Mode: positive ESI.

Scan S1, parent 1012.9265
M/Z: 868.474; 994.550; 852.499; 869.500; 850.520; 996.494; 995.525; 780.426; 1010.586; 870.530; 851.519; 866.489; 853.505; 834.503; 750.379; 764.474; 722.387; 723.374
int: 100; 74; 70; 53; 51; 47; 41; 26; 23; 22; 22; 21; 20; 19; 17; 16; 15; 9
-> Tentative composition C65H122NO6+. Much of the strong signal is not assigned to this ion. Retention 4.9 min.

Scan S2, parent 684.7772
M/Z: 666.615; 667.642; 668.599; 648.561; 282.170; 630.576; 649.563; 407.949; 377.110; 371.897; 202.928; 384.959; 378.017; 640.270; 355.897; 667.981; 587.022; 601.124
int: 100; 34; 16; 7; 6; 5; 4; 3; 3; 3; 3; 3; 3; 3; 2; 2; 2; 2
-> Reads as inorganic or metal-containing ion. (p = 0.65). Retention 11.1 min.

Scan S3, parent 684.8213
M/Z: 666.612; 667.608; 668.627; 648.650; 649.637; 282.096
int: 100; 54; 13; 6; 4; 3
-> Reads as inorganic or metal-containing ion. (p = 0.65). Retention 12.1 min.

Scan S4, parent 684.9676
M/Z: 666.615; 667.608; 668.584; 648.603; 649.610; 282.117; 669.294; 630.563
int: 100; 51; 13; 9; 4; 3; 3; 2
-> Reads as inorganic or metal-containing ion. (p = 0.80). Retention 12.3 min.

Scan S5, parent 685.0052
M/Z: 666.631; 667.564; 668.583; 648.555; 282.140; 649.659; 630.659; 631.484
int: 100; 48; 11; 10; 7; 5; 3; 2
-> Reads as inorganic or metal-containing ion. (p = 0.65). Retention 12.8 min.

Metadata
Species: Fungi
Instrument: amaZon X
Study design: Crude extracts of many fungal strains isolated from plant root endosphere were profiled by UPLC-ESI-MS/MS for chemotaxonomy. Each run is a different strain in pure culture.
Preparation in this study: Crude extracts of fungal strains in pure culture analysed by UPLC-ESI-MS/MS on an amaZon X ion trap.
Setting: root endosphere isolate
Material: crude extract of pure fungal culture
Method: UPLC-ESI-MS/MS, amaZon X
Data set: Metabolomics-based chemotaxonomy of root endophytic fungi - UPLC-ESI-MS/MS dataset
Keywords: Endophytes, Fungi
